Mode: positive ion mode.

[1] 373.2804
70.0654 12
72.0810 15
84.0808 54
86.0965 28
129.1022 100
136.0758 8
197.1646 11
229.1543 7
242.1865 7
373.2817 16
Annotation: Tentatively Lys-Ile-Leu, CCC(C)C(NC(=O)C(N)CCCCN)C(=O)NC(CC(C)C)C(=O)O or a related isomer (C18H36N4O4, [M+H]+). Class: Polypeptides. Estimated probability 0.52. Retention 1.5 min.

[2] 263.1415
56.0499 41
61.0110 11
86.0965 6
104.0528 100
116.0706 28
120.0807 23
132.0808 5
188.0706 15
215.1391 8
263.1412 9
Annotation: Likely formula C11H22N2O3S ([M+H]+, ion C11H23N2O3S+). A better scan would help confirm this. Estimated probability 0.71. Retention 1.5 min.
Candidates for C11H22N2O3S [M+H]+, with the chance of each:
  methionylisoleucine, CCC(C)C(NC(=O)C(N)CCSC)C(=O)O (0.27)
  Met-Leu, CSCCC(N)C(=O)NC(CC(C)C)C(=O)O (0.11)
  not listed (0.62)

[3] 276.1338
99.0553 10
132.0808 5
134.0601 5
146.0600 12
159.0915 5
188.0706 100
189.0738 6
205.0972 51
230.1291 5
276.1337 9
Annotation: [M+H]+ of C14H17N3O3; probably Alanyl-tryptophan, CC(N)C(=O)NC(Cc1c[nH]c2ccccc12)C(=O)O or a near isomer. Class: Carboxylic acids and derivatives. Estimated probability 0.73. Retention 1.5 min.
Candidates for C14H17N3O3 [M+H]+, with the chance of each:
  Alanyl-tryptophan, CC(N)C(=O)NC(Cc1c[nH]c2ccccc12)C(=O)O (0.73)
  not listed (0.27)

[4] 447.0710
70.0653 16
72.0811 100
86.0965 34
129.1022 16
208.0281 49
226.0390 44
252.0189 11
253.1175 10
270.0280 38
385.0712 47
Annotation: Low-mass fragments fit 129.1022 C6H13N2O+, 86.0965 C5H12N+, 72.0811 C4H10N+, 70.0653 C4H8N+. Commonly read as 86.0965 (leucine or isoleucine immonium), 70.0653 (proline immonium), though other structures fit. Retention 1.5 min.

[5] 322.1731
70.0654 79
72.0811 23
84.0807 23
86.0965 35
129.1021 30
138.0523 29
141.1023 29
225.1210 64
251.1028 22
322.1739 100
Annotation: Fragments: 225.1210 C9H18N2NaO3+, 141.1023 C7H13N2O+, 138.0523 C5H9NNaO2+, 129.1021 C6H13N2O+, 86.0965 C5H12N+, 70.0654 C4H8N+. Likely formula C14H25N3O4 ([M+Na]+, ion C14H25N3NaO4+). Estimated probability 0.88. Retention 1.5 min.
Candidates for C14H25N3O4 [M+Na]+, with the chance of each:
  Leu-Ala-Pro, CC(C)CC(N)C(=O)NC(C)C(=O)N1CCCC1C(=O)O (0.15)
  Ile-Ala-Pro, CCC(C)C(N)C(=O)NC(C)C(=O)N1CCCC1C(=O)O (0.15)
  not listed (0.70)

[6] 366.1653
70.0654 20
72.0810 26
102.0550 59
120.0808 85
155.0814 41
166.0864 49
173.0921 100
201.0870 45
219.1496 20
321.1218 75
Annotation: Tentatively Glu-Ala-Phe, CC(NC(=O)C(N)CCC(=O)O)C(=O)NC(Cc1ccccc1)C(=O)O or a related isomer (C17H23N3O6, [M+H]+). Estimated probability 0.61. Retention 1.5 min.
Candidates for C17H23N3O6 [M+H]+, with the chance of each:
  Glu-Ala-Phe, CC(NC(=O)C(N)CCC(=O)O)C(=O)NC(Cc1ccccc1)C(=O)O (0.61)
  not listed (0.39)

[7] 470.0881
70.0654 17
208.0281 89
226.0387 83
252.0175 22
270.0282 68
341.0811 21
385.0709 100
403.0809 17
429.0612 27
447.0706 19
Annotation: Low-mass fragments fit 70.0654 C4H8N+. Commonly read as 70.0654 (proline immonium), though other structures fit. Retention 1.5 min.

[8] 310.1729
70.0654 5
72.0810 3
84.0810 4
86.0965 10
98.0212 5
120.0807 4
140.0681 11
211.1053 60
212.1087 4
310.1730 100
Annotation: Fragment formulas: 211.1053 C8H16N2NaO3+, 140.0681 C5H11NNaO2+. Likely formula C13H25N3O4 ([M+Na]+, ion C13H25N3NaO4+). Estimated probability 0.89. Retention 1.5 min.
Candidates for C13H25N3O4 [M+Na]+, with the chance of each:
  Gly-Ile-Val, CCC(C)C(NC(=O)CN)C(=O)NC(C(=O)O)C(C)C (0.13)
  Gly-Leu-Val, CC(C)CC(NC(=O)CN)C(=O)NC(C(=O)O)C(C)C (0.04)
  Ile-Gly-Val, CCC(C)C(N)C(=O)NCC(=O)NC(C(=O)O)C(C)C (0.03)
  not listed (0.80)

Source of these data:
Sample origin: Homo sapiens
Mass spectrometer: Q Exactive
Preparation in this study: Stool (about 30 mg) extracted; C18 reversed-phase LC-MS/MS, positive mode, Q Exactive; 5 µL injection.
Clinical group: inflammatory bowel disease
Method: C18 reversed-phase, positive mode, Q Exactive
Material: feces
Project: SEED - Hyperbaric
Repository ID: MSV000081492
